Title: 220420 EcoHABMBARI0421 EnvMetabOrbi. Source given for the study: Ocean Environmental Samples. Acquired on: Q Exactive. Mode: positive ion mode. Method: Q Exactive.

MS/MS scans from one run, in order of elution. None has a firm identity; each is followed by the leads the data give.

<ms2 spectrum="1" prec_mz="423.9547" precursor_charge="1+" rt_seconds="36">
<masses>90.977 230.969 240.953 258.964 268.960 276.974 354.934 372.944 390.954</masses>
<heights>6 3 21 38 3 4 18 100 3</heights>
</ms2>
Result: Likely inorganic or metal-containing ion.

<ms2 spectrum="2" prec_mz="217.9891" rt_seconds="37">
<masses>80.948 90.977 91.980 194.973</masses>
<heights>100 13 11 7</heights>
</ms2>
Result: Likely inorganic or metal-containing ion.

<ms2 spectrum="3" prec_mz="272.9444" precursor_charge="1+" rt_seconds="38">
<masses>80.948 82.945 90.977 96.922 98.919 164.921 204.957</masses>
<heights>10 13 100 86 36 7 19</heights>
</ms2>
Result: Likely inorganic or metal-containing ion.

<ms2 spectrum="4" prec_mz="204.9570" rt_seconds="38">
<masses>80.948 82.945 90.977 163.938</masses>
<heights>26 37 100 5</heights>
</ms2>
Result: Likely inorganic or metal-containing ion.

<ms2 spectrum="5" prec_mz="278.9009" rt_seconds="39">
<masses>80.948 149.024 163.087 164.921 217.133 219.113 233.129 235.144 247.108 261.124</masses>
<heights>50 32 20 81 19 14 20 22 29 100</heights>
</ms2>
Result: Likely inorganic or metal-containing ion. This scan alone may not settle the call.

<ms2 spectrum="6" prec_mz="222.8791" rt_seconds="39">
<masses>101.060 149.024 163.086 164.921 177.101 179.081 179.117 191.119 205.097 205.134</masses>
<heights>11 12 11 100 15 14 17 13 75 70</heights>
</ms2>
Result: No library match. Formula: undetermined.

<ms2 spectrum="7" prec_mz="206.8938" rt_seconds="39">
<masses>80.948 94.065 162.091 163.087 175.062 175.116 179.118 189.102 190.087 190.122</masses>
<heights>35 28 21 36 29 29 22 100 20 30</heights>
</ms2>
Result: Reads as salt cluster ion (CHO2Cl2Na4+). This scan alone may not settle the call.

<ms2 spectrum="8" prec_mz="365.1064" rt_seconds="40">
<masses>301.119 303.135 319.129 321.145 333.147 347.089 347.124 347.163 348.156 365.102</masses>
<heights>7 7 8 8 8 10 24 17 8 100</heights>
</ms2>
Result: Likely metal adduct ion.

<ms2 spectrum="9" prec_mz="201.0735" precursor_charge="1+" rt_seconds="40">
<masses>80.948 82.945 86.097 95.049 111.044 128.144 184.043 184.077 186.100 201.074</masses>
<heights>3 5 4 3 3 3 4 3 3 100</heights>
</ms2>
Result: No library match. Formula: undetermined.

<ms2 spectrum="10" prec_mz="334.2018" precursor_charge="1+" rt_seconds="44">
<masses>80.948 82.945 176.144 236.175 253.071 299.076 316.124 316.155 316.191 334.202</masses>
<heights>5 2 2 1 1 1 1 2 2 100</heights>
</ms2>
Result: Tentative composition C19H28NO4+.

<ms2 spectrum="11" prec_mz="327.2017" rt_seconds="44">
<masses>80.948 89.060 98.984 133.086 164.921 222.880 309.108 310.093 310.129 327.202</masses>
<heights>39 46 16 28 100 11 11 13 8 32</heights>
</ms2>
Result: Ion formula C14H31O8+; adduct and structure open. Some main peaks are unassigned, so the spectrum may be mixed.

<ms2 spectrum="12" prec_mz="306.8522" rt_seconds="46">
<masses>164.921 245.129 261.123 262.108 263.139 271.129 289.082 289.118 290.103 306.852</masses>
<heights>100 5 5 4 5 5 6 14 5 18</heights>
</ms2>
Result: Likely inorganic or metal-containing ion. This scan alone may not settle the call.

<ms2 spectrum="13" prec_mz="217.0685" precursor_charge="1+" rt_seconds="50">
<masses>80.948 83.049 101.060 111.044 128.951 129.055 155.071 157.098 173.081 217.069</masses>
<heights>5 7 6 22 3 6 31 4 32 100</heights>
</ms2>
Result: Ion formula C7H14NaO6+; adduct and structure open. This scan alone may not settle the call.

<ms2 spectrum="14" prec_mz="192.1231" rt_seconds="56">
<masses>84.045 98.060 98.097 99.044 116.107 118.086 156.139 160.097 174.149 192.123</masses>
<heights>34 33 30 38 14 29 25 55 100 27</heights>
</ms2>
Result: C8H18NO4+; most likely C8H17NO4 as [M+H]+. No structure assigned.
Peak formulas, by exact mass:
  192.123 C8H18NO4+ (precursor)
  160.097 C7H14NO3+ (loss of CH4O)
  118.086 C5H12NO2+ (loss of C3H6O2)
  116.107 C6H14NO+ (loss of C2H4O3)
  99.044 C5H7O2+ (loss of C3H11NO2)
  98.097 C6H12N+ (loss of C2H6O4)
  98.060 C5H8NO+ (loss of C3H10O3)
  84.045 C4H6NO+

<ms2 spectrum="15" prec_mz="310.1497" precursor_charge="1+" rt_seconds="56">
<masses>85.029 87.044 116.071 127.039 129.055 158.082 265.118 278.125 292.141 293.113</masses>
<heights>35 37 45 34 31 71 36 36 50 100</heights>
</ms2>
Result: C12H24NO8+; most likely C12H23NO8 as [M+H]+. No structure assigned.
Peak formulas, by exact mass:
  158.082 C7H12NO3+
  129.055 C6H9O3+
  127.039 C6H7O3+
  116.071 C5H10NO2+
  87.044 C4H7O2+
  85.029 C4H5O2+

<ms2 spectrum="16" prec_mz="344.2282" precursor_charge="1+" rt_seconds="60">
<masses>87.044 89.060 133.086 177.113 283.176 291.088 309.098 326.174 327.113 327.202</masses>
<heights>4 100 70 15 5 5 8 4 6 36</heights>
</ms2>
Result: Likely heptaethylene glycol, OCCOCCOCCOCCOCCOCCOCCO or a close isomer (C14H30O8, [M+NH4]+).
Chance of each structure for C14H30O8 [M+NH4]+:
  heptaethylene glycol, OCCOCCOCCOCCOCCOCCOCCO: 14%
  other: 86%
Peak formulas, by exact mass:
  327.202 C14H31O8+ (loss of NH3)
  283.176 C12H27O7+ (loss of C2H7NO)
  177.113 C8H17O4+
  133.086 C6H13O3+
  89.060 C4H9O2+

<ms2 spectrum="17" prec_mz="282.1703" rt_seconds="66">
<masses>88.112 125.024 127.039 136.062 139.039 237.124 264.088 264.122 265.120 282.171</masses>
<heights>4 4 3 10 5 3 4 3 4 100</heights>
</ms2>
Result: Tentative composition C15H24NO4+.
Peak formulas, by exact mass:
  282.171 C15H24NO4+ (precursor)
  139.039 C7H7O3+
  127.039 C6H7O3+
  125.024 C6H5O3+
  88.112 C5H14N+

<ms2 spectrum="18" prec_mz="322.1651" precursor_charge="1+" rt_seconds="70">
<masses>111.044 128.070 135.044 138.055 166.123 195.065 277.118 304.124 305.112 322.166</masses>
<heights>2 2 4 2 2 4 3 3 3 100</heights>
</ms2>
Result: Tentative composition C17H24NO5+.
Peak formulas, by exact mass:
  322.166 C17H24NO5+ (precursor)
  195.065 C10H11O4+
  166.123 C10H16NO+
  138.055 C7H8NO2+
  135.044 C8H7O2+
  128.070 C6H10NO2+
  111.044 C6H7O2+

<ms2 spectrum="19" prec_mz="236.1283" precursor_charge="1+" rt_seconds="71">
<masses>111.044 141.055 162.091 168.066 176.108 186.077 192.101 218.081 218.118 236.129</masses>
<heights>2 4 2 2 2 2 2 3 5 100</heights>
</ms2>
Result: C13H18NO3+; most likely C13H17NO3 as [M+H]+. No structure assigned.
Peak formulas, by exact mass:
  236.129 C13H18NO3+ (precursor)
  218.118 C13H16NO2+ (loss of H2O)
  192.101 C11H14NO2+ (loss of C2H4O)
  176.108 C11H14NO+ (loss of C2H4O2)
  168.066 C8H10NO3+ (loss of C5H8)
  162.091 C10H12NO+ (loss of C3H6O2)
  141.055 C7H9O3+ (loss of C6H9N)
  111.044 C6H7O2+

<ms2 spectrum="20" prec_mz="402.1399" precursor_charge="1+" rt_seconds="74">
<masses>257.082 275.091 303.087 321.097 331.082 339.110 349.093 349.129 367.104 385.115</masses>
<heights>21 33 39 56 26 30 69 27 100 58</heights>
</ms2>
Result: C17H24NO10+; most likely C17H20O10 as [M+NH4]+. No structure assigned.
Peak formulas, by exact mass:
  349.093 C17H17O8+ (loss of 2 H2O + NH3)
  331.082 C17H15O7+ (loss of H9NO3)
  321.097 C16H17O7+ (loss of CH7NO3)
  303.087 C16H15O6+ (loss of CH9NO4)
  275.091 C15H15O5+
  257.082 C15H13O4+

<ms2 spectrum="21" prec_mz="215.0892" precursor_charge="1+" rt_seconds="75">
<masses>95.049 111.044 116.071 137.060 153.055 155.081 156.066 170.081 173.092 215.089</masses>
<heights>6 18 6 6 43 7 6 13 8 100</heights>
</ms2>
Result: Tentative composition C8H16NaO5+.

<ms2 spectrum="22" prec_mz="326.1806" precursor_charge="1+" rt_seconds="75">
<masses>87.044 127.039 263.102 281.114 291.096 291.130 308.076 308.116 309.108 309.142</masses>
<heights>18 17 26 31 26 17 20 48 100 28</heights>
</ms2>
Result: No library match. Formula: undetermined. Low-mass fragments fit 87.044 C4H7O2+.

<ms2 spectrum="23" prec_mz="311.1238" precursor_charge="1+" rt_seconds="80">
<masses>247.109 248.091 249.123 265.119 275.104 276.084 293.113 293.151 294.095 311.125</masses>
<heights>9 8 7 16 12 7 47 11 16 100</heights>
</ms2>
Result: C14H19N2O6+; most likely C14H18N2O6 as [M+H]+. No structure assigned.
Peak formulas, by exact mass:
  311.125 C14H19N2O6+ (precursor)
  293.113 C14H17N2O5+ (loss of H2O)
  275.104 C14H15N2O4+ (loss of 2 H2O)
  265.119 C13H17N2O4+ (loss of CH2O2)
  249.123 C13H17N2O3+ (loss of CH2O3)
  248.091 C13H14NO4+ (loss of CH5NO2)

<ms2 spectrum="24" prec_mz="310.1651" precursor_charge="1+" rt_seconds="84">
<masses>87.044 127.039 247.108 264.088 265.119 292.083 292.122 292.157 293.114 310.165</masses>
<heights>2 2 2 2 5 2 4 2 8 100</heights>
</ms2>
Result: Ion formula C16H24NO5+; adduct and structure open. Another ion of the same compound would help confirm this.

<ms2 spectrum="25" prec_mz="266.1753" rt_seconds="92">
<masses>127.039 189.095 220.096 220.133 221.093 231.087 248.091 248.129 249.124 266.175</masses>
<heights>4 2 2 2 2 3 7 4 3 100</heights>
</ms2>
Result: Tentative composition C15H24NO3+.

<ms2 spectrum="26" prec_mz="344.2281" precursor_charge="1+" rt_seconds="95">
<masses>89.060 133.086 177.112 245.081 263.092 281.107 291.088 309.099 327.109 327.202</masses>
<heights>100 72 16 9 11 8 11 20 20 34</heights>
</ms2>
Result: Likely heptaethylene glycol, OCCOCCOCCOCCOCCOCCOCCO or a close isomer (C14H30O8, [M+NH4]+).
Chance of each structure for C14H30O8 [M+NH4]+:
  heptaethylene glycol, OCCOCCOCCOCCOCCOCCOCCO: 14%
  other: 86%
Peak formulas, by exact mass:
  327.202 C14H31O8+ (loss of NH3)
  177.112 C8H17O4+
  133.086 C6H13O3+
  89.060 C4H9O2+

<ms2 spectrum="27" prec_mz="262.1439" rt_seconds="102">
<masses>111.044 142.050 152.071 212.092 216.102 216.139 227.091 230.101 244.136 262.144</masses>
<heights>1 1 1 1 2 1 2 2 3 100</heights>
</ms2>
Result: Tentative composition C15H20NO3+.
Peak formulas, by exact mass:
  262.144 C15H20NO3+ (precursor)
  216.139 C14H18NO+ (loss of CH2O2)
  216.102 C13H14NO2+ (loss of C2H6O)
  152.071 C8H10NO2+
  142.050 C6H8NO3+
  111.044 C6H7O2+

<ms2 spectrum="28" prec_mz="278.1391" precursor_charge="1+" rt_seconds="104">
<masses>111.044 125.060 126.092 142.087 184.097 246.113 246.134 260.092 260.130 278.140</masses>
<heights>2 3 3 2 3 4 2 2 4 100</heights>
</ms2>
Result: Ion formula C15H20NO4+; adduct and structure open.
Peak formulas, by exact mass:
  278.140 C15H20NO4+ (precursor)
  246.113 C14H16NO3+ (loss of CH4O)
  184.097 C9H14NO3+ (loss of C6H6O)
  142.087 C7H12NO2+
  126.092 C7H12NO+
  125.060 C7H9O2+
  111.044 C6H7O2+

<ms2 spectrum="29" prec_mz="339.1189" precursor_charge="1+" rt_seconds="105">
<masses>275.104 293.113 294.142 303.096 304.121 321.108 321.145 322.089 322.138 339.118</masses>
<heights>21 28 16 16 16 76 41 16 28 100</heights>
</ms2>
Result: C15H19N2O7+; most likely C15H18N2O7 as [M+H]+. No structure assigned.
Peak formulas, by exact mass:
  339.118 C15H19N2O7+ (precursor)
  321.108 C15H17N2O6+ (loss of H2O)
  293.113 C14H17N2O5+ (loss of CH2O2)
  275.104 C14H15N2O4+ (loss of CH2O2 + H2O)

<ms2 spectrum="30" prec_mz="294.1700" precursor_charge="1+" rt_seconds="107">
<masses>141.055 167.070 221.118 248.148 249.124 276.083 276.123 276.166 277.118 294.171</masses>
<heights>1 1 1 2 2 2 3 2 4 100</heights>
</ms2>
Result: Tentative composition C16H24NO4+. This scan alone may not settle the call.
Peak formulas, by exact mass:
  294.171 C16H24NO4+ (precursor)
  221.118 C13H17O3+ (loss of C3H7NO)
  167.070 C9H11O3+
  141.055 C7H9O3+
